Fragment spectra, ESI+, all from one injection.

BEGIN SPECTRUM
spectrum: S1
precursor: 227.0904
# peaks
mass = 99.0412 int = 18
mass = 105.0331 int = 88 ann = C7H5O+
mass = 107.0845 int = 10 ann = C8H11+
mass = 117.0357 int = 17
mass = 120.9956 int = 12
mass = 128.9836 int = 10
mass = 149.0594 int = 100 ann = C9H9O2+ (C2H6O3 lost)
mass = 150.0576 int = 20
mass = 167.0713 int = 51
mass = 195.0549 int = 13
END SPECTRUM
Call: Ion formula probably C11H15O5+. A better scan would help confirm this. Retention 52 s.
Candidates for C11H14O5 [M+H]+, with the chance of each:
  epoxyserinone B, COC1=CC(=O)C2(C)OC23CC(C)OC13O, p=0.05
  C=C1C2OC(OC)C3C1C1OC1C3(CO)O2, p=0.03
  CC(=O)OC1CCC(=O)C2COC(=O)C12C, p=0.03
  not listed, p=0.89

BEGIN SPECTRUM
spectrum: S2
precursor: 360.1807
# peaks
mass = 91.0540 int = 6 ann = C7H7+
mass = 105.0313 int = 74
mass = 106.0355 int = 11
mass = 145.0341 int = 5
mass = 163.0738 int = 100 ann = C10H11O2+
mass = 181.1338 int = 5
mass = 196.0664 int = 5
mass = 216.0476 int = 7
mass = 271.0169 int = 6
mass = 358.1631 int = 5
END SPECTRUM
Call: The ion is C20H26NO5+. A better scan would help confirm this. Retention 55 s.

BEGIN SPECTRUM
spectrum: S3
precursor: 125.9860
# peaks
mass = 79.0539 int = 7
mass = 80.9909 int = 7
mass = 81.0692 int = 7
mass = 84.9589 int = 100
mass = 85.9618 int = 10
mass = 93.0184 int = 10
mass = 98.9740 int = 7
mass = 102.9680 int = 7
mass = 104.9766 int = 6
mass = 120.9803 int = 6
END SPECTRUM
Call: Probably not a sample metabolite as such: calcium adduct ion, CaC3H4NO2+. Retention 58 s.

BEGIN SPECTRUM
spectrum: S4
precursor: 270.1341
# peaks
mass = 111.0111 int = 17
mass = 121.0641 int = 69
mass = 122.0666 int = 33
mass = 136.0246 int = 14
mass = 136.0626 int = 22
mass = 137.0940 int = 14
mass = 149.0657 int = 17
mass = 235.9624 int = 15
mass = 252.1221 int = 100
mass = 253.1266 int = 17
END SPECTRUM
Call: Ion formula probably C13H20NO5+. A better scan would help confirm this. Much of the strong signal is not assigned to this ion. Retention 52 s.

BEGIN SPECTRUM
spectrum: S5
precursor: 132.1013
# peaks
mass = 84.9600 int = 26
mass = 85.0639 int = 7 ann = C5H9O+ (CH5NO lost)
mass = 86.0959 int = 100 ann = C5H12N+ (CH2O2 lost)
mass = 88.0060 int = 8
mass = 95.0484 int = 6
mass = 102.0267 int = 7
mass = 102.9690 int = 6
mass = 103.0407 int = 6
mass = 103.9684 int = 5
mass = 132.0998 int = 39 ann = C6H14NO2+ (precursor)
END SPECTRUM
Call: [M+H]+ of C6H13NO2; a weak lead is Leucine, CC(C)CC(N)C(=O)O or something close to it. Retention 59 s.
Candidates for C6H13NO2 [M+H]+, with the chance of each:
  Leucine, CC(C)CC(N)C(=O)O, p=0.59
  Isoleucine, CCC(C)C(N)C(=O)O, p=0.06
  not listed, p=0.35

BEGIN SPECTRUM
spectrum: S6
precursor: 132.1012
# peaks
mass = 75.0320 int = 13
mass = 84.9572 int = 23
mass = 86.0804 int = 16
mass = 86.0957 int = 100 ann = C5H12N+ (CH2O2 lost)
mass = 93.0209 int = 10
mass = 100.9892 int = 9
mass = 112.0094 int = 14
mass = 113.0601 int = 13
mass = 113.9617 int = 9
mass = 132.1013 int = 50 ann = C6H14NO2+ (precursor)
END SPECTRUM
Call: Ion C6H14NO2+, likely [M+H]+ of C6H13NO2; structure open. A better scan would help confirm this. Retention 55 s.
Candidates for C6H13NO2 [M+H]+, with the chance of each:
  Leucine, CC(C)CC(N)C(=O)O, p=0.43
  Isoleucine, CCC(C)C(N)C(=O)O, p=0.07
  not listed, p=0.50

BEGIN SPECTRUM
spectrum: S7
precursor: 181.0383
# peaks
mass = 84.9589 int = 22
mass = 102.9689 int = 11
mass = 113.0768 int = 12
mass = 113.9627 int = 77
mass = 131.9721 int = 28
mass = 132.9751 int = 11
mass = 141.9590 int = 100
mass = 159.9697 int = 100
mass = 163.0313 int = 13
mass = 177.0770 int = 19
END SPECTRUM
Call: Likely inorganic or metal-containing ion. Retention 51 s.

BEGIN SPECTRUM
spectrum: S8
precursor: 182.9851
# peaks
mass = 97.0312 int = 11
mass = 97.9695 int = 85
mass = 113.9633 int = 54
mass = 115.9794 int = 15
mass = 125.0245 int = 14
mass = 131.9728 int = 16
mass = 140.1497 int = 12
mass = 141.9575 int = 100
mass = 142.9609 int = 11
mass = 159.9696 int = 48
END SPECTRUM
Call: Likely inorganic or metal-containing ion. A better scan would help confirm this. Retention 58 s.

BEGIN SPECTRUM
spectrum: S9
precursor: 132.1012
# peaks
mass = 84.9579 int = 18
mass = 86.0964 int = 100 ann = C5H12N+ (CH2O2 lost)
mass = 112.9787 int = 11
mass = 113.9634 int = 7
mass = 114.0970 int = 23
mass = 132.1031 int = 17
END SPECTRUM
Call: Ion formula probably C6H14NO2+. A better scan would help confirm this. Retention 52 s.
Candidates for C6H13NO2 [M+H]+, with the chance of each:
  Leucine, CC(C)CC(N)C(=O)O, p=0.31
  Isoleucine, CCC(C)C(N)C(=O)O, p=0.04
  not listed, p=0.65

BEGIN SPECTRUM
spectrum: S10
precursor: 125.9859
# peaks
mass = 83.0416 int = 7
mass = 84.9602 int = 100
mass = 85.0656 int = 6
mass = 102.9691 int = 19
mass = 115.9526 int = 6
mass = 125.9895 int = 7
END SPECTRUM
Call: Probably not a sample metabolite as such: calcium adduct ion, CaC3H4NO2+. A better scan would help confirm this. Retention 57 s.

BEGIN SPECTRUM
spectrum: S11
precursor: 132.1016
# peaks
mass = 84.9582 int = 17
mass = 85.0629 int = 9
mass = 86.0965 int = 100 ann = C5H12N+ (CH2O2 lost)
mass = 89.9533 int = 9
mass = 99.0203 int = 6
mass = 102.9708 int = 7
mass = 104.0527 int = 10
mass = 113.0610 int = 8
mass = 117.0638 int = 9
mass = 120.9808 int = 6
END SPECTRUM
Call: Ion C6H14NO2+, likely [M+H]+ of C6H13NO2; structure open. A better scan would help confirm this. Retention 56 s.
Candidates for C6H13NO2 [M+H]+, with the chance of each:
  Isoleucine, CCC(C)C(N)C(=O)O, p=0.27
  Leucine, CC(C)CC(N)C(=O)O, p=0.04
  not listed, p=0.69

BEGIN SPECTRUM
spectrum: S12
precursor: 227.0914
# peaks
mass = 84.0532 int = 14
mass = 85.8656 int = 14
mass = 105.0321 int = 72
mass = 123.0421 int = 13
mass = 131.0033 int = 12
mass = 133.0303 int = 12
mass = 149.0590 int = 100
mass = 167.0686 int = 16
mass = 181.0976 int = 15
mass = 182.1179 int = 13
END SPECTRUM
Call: Ion formula probably C11H15O5+. Retention 53 s.

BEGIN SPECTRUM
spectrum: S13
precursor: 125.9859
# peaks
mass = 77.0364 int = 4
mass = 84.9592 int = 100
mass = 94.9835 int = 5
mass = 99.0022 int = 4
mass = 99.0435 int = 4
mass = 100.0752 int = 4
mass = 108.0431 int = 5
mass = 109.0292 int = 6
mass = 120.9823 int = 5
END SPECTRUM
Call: Probably not a sample metabolite as such: calcium adduct ion, CaC3H4NO2+. Retention 53 s.

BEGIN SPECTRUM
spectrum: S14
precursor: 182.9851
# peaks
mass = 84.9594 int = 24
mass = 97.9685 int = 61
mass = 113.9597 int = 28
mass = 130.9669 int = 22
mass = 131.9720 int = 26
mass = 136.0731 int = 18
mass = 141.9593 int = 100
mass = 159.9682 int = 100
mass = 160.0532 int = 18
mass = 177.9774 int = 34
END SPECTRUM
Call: Likely inorganic or metal-containing ion. Retention 54 s.

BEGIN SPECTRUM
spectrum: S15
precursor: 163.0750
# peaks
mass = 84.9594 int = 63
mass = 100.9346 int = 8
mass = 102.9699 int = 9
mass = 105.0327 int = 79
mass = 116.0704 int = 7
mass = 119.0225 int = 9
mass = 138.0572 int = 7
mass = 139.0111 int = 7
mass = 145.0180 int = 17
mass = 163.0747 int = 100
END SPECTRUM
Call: The ion is C10H11O2+. Retention 56 s.

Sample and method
Organism: Homo sapiens
Instrument: maXis
Extract: 90% EtOH
Clinical group: vaginal birth
Treatment: antibiotic use within <6 months
Material: stool
Data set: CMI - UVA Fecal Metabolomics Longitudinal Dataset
